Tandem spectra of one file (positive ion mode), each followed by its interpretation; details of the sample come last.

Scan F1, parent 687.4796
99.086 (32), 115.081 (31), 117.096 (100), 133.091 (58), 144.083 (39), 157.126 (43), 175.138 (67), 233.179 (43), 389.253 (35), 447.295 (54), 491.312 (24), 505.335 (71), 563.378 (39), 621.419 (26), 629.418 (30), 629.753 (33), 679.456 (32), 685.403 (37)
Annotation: Low-mass fragments fit 144.083 C10H10N+. No confident formula. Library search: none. Eluted at 8.9 min.

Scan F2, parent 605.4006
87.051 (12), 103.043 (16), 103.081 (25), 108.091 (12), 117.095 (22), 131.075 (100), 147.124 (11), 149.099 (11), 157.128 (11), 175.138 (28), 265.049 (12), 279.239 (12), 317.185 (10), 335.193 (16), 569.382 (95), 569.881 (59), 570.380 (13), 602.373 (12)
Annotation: Losses from the precursor: 2 H2O to 569.382. Low-mass fragments fit 147.124 C5H15N4O+. No confident formula. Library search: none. Eluted at 7.8 min.

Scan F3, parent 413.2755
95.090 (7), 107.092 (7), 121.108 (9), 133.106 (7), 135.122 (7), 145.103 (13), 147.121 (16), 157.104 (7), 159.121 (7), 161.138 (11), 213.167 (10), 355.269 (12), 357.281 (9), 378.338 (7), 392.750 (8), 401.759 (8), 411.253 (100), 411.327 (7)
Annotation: Low-mass fragments fit 145.103 C11H13+. No confident formula. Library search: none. Eluted at 5.9 min.

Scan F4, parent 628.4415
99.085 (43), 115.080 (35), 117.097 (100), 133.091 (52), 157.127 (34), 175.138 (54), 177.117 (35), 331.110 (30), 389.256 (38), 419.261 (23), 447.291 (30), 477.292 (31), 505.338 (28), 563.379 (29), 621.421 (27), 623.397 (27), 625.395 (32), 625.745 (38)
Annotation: Reads as siloxane background ion. A better scan would help confirm this. Estimated probability 0.93. Eluted at 9.0 min.

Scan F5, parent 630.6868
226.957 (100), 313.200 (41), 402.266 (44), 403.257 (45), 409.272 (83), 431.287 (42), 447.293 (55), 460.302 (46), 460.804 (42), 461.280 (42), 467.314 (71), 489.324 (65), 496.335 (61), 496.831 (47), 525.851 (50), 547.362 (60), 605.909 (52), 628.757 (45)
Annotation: Reads as inorganic or metal-containing ion. A better scan would help confirm this. Estimated probability 0.75. Eluted at 11.6 min.

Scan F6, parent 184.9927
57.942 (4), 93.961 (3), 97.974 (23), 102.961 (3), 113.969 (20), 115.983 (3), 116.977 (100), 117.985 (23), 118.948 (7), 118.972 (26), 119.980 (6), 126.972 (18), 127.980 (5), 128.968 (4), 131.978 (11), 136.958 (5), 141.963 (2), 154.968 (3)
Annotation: Reads as inorganic or metal-containing ion. Estimated probability 0.80. Eluted at 12.4 min.

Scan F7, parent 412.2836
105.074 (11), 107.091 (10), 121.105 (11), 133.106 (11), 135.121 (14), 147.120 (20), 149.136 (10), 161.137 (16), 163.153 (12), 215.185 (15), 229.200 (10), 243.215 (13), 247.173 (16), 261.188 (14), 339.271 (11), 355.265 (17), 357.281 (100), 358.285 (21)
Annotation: Best ion formula, uncertain: C26H38NO3+. The call may need more than this one scan. Estimated probability 0.52. Eluted at 6.2 min.
Peak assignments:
m/z 357.281 C24H37O2+ (loss of C2HNO)
m/z 355.265 C24H35O2+ (loss of C2H3NO)
m/z 339.271 C24H35O+ (loss of C2H3NO2)
m/z 261.188 C17H25O2+
m/z 247.173 C16H23O2+

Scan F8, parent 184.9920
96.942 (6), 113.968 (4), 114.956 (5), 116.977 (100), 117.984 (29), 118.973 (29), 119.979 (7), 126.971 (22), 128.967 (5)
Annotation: Reads as inorganic or metal-containing ion. Estimated probability 0.80. Eluted at 12.4 min.

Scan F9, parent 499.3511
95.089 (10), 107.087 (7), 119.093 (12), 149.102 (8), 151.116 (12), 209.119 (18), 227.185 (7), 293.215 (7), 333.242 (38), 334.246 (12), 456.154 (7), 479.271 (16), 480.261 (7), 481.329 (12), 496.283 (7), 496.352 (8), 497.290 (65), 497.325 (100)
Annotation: Low-mass fragments fit 107.087 C8H11+. No confident formula. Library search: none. Eluted at 5.7 min.

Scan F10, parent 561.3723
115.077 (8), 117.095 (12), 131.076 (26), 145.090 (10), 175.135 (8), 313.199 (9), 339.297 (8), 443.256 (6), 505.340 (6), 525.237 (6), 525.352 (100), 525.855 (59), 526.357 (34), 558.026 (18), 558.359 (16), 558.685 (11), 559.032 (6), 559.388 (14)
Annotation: Losses from the precursor: 2 H2O to 525.352. Low-mass fragments fit 115.077 C6H11O2+. No confident formula. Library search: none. Eluted at 7.9 min.

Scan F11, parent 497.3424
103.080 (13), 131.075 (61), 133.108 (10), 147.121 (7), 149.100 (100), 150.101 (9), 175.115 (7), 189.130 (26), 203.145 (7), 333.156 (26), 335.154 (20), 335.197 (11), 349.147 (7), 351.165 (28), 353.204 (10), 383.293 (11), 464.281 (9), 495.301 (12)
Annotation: Best ion formula, uncertain: C27H49N2O4S+. Another ion of the same compound would help confirm this. Estimated probability 0.65. Eluted at 5.3 min.
Peak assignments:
m/z 383.293 C21H39N2O4+
m/z 335.197 C18H27N2O4+
m/z 203.145 C14H19O+
m/z 175.115 C9H19OS+
m/z 149.100 C7H17OS+
m/z 147.121 C8H19S+

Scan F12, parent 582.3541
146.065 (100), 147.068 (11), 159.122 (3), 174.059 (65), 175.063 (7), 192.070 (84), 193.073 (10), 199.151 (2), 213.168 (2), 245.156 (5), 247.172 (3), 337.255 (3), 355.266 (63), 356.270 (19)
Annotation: Best ion formula, uncertain: C30H50N3O6S+. The selected precursor is its M+2 isotope peak. Estimated probability 0.57. Eluted at 6.3 min.

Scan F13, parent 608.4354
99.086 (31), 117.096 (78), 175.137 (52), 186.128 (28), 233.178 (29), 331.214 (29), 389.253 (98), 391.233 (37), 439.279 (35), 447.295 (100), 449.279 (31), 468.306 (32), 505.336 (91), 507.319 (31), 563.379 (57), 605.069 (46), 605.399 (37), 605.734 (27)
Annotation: Losses from the precursor: C2H7N to 563.379. No confident formula. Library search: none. Eluted at 9.6 min.

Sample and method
Species: Mus musculus
Mass spectrometer: impact
Preparation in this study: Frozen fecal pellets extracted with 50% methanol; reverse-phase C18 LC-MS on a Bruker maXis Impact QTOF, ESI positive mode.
Sample metadata: extract: 50% methanol; time: day 64 post-infection; latitude and longitude as deposited: 32.84 N, 117.26 W; material: feces; infection phase: post; health: healthy; treatment: uninfected control; method: LC-MS C18 positive ESI, maXis Impact
